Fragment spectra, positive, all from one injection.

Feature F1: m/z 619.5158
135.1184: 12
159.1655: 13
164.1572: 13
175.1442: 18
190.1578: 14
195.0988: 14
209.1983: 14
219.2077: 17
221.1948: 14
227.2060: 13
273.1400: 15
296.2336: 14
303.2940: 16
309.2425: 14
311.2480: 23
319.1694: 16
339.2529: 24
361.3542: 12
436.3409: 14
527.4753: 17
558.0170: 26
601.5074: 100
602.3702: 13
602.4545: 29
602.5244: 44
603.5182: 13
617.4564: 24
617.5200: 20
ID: Neutral losses: H2O to 601.5074. Small ions: 135.1184 C10H15+. No formula scored well. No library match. Retention time: 9.6 min.

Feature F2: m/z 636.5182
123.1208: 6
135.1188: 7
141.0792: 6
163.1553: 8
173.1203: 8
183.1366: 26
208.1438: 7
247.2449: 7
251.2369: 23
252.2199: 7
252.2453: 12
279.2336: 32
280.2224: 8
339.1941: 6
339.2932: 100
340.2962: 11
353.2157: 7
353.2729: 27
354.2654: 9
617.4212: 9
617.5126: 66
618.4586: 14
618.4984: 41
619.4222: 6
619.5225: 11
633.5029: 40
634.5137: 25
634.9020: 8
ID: Tentative composition C38H70NO6+. Retention time: 9.7 min.

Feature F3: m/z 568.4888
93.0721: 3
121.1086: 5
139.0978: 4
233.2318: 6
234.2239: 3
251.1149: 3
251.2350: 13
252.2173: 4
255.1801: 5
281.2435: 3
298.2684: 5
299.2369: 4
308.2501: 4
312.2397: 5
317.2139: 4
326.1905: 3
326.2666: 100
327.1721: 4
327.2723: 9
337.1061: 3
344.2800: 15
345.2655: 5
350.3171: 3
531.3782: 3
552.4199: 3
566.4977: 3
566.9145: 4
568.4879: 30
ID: Tentative composition C34H66NO5+. (p = 0.54). Retention time: 9.7 min.
Peak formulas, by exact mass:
251.2350 C17H31O+
326.2666 C19H36NO3+
344.2800 C19H38NO4+
345.2655 C19H37O5+
568.4879 C34H66NO5+ (precursor)

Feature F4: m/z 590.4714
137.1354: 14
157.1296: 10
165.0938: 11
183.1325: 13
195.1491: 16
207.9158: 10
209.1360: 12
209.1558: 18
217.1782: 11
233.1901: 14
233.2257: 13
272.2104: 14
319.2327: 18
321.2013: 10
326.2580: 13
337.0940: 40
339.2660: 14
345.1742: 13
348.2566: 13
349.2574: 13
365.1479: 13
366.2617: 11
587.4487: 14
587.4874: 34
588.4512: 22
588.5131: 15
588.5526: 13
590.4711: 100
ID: Tentative composition C34H65NNaO5+. This ion alone may not settle the call. Retention time: 9.8 min.

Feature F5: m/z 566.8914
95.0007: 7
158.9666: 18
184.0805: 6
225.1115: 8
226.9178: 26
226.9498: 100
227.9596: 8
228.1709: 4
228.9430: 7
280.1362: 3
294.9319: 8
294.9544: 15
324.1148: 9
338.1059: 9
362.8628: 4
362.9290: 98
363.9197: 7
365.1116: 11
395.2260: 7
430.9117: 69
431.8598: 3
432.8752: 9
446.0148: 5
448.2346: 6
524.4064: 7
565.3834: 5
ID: Likely inorganic or metal-containing ion. (p = 0.80). Retention time: 9.9 min.

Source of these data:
Organism: Homo sapiens
Instrument: maXis
Sample metadata: treatment: decomposition of donor body outdoors; material: skin swab; clinical group: deceased; extract: 80% methanol; method: reverse phase C18, positive ESI, maXis II
Dataset: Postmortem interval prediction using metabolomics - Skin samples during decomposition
